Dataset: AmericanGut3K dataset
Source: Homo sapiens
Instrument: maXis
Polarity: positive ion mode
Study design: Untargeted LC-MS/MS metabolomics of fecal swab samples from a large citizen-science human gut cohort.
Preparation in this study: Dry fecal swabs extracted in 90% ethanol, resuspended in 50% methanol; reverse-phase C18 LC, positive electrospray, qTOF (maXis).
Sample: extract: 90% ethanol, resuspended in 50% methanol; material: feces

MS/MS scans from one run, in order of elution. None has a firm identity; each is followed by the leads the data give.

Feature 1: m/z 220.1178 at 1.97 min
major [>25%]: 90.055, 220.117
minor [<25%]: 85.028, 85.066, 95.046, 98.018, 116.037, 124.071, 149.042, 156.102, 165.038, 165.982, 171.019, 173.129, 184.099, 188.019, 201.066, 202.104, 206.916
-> C9H18NO5+; most likely C9H17NO5 as [M+H]+. No structure assigned.

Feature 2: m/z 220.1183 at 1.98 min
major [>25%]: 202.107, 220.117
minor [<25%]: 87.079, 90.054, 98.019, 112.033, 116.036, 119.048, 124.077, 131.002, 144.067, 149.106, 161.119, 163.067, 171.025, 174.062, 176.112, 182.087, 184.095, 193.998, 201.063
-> Composition C9H18NO5+; not identified further. A better scan would help confirm this.

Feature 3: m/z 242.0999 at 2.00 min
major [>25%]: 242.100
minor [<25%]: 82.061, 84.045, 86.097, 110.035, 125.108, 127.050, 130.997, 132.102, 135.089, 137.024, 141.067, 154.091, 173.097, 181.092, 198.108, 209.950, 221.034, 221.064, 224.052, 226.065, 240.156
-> Composition C9H17NNaO5+; not identified further. Another ion of the same compound would help confirm this.

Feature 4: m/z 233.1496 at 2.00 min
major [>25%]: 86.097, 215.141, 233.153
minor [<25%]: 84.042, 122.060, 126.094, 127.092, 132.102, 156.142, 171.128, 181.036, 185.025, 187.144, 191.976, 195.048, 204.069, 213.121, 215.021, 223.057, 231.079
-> Precursor loses CH2O2 to 187.144. Fragments with one fitting formula: 132.102 C6H14NO2+, 86.097 C5H12N+. Possible markers: 86.097 (leucine or isoleucine immonium).

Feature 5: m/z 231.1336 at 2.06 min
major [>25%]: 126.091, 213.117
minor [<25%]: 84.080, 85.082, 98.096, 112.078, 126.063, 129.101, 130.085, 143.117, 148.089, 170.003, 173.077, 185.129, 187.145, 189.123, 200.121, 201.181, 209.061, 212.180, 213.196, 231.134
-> Precursor loses C2H2O to 189.123. Ranked ion formulas (unconfirmed): C10H19N2O4+ 0.55. Top candidate: [M+H]+ of C10H18N2O4. If C10H19N2O4+: main product ions: 189.123 C8H17N2O3+, 143.117 C7H15N2O+, 129.101 C6H13N2O+, 126.091 C7H12NO+, 98.096 C6H12N+, 84.080 C5H10N+.

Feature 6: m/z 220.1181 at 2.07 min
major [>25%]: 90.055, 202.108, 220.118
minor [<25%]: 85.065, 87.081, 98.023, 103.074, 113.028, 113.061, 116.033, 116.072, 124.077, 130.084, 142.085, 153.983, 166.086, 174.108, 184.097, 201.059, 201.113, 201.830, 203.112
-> Composition C9H18NO5+; not identified further. A better scan would help confirm this.

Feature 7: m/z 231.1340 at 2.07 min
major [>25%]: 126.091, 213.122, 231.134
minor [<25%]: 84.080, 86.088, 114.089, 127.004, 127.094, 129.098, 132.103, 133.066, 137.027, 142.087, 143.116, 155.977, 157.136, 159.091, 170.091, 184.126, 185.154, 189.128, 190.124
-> [M+H]+ of C10H18N2O4; best candidate, uncertain: N,N'-Diacetyl-lysine, CC(=O)NCCCCC(NC(C)=O)C(=O)O. The call may need more than this one scan.
Chance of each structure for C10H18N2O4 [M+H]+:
  N,N'-Diacetyl-lysine, CC(=O)NCCCCC(NC(C)=O)C(=O)O, p=0.51
  other, p=0.49
Assigned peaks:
  126.091 = C7H12NO+
  159.091 = C10H11N2+
  213.122 = C10H17N2O3+
  231.134 = C10H19N2O4+ precursor

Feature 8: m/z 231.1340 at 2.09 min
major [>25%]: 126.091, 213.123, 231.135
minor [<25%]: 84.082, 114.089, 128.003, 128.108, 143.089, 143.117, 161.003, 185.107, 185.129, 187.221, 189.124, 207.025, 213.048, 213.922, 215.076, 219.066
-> [M+H]+ of C10H18N2O4; best candidate, uncertain: N,N'-Diacetyl-lysine, CC(=O)NCCCCC(NC(C)=O)C(=O)O. The call may need more than this one scan.
Chance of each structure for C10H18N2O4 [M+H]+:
  N,N'-Diacetyl-lysine, CC(=O)NCCCCC(NC(C)=O)C(=O)O, p=0.51
  other, p=0.49
Assigned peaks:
  126.091 = C7H12NO+
  143.117 = C7H15N2O+
  185.129 = C9H17N2O2+
  213.123 = C10H17N2O3+
  231.135 = C10H19N2O4+ precursor

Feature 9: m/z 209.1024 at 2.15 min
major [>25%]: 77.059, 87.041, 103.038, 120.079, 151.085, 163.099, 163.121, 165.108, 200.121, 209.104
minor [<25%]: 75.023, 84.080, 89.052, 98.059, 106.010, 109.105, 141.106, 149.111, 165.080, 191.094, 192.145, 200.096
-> Precursor loses C5H8O4 to 77.059. Fragments with one fitting formula: 103.038 C4H7O3+.

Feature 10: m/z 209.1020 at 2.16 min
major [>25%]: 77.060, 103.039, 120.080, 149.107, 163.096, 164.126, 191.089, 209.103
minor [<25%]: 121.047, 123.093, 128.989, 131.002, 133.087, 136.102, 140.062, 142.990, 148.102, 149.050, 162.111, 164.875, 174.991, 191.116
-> Precursor loses CH2O2 to 163.096, C5H8O4 to 77.060. Fragments with one fitting formula: 77.060 C3H9O2+.

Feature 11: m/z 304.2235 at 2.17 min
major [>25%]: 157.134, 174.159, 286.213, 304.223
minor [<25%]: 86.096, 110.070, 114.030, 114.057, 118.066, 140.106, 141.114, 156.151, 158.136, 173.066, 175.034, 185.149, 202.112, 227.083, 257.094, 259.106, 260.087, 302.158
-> [M+H]+ of C14H29N3O4; a weak lead is CC(C)(CO)C(O)C(=O)NCCC(=O)NCCCCCN or something close to it. Class: Carboxylic acids and derivatives.
Chance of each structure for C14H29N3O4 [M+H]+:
  CC(C)(CO)C(O)C(=O)NCCC(=O)NCCCCCN, p=0.14
  other, p=0.86
Assigned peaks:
  86.096 = C5H12N+
  114.030 = C3H4N3O2+
  118.066 = C8H8N+
  140.106 = C8H14NO+
  157.134 = C8H17N2O+
  174.159 = C8H20N3O+
  304.223 = C14H30N3O4+ precursor

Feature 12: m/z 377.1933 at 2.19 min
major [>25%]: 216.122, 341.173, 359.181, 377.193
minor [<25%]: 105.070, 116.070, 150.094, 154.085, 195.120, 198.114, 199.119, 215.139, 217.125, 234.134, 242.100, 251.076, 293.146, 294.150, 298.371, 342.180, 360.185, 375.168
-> Precursor loses H2O to 359.181, C6H10O5 to 215.139. Fragments with one fitting formula: 116.070 C5H10NO2+.

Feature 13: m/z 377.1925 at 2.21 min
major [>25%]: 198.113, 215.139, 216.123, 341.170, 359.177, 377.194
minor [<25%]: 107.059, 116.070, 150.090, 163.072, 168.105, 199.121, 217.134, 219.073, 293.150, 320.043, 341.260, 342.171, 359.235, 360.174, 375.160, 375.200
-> Precursor loses 2 H2O to 341.170, C6H10O5 to 215.139. Fragments with one fitting formula: 116.070 C5H10NO2+.

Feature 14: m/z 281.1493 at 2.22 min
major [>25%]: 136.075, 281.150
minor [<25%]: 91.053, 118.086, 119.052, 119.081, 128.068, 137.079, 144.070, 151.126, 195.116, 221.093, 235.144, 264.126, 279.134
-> Likely Tyrosyl-Valine, CC(C)C(NC(=O)C(N)Cc1ccc(O)cc1)C(=O)O or a close isomer (C14H20N2O4, [M+H]+). Class: Carboxylic acids and derivatives.
Chance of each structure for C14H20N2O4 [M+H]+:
  Tyrosyl-Valine, CC(C)C(NC(=O)C(N)Cc1ccc(O)cc1)C(=O)O, p=0.23
  other, p=0.77
Assigned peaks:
  91.053 = C7H7+
  119.081 = C4H11N2O2+
  136.075 = C8H10NO+
  281.150 = C14H21N2O4+ precursor

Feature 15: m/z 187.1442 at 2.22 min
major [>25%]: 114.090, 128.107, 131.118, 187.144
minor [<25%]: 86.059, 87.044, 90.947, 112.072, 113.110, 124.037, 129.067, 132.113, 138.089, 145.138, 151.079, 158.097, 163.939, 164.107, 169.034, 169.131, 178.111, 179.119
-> C9H18N2O2, seen as [M+H]+; assigned to N-(5-acetamidopentyl)acetamide, CC(=O)NCCCCCNC(C)=O. Class: Carboxylic acids and derivatives. A better scan would help confirm this.
Chance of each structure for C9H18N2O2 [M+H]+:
  N-(5-acetamidopentyl)acetamide, CC(=O)NCCCCCNC(C)=O, p=0.93
  other, p=0.07
Assigned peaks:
  86.059 = C4H8NO+ (piece *CCNC(C)=O)
  87.044 = C4H7O2+
  128.107 = C7H14NO+ (piece *CCCCCNC(C)=O)
  131.118 = C6H15N2O+
  187.144 = C9H19N2O2+ precursor
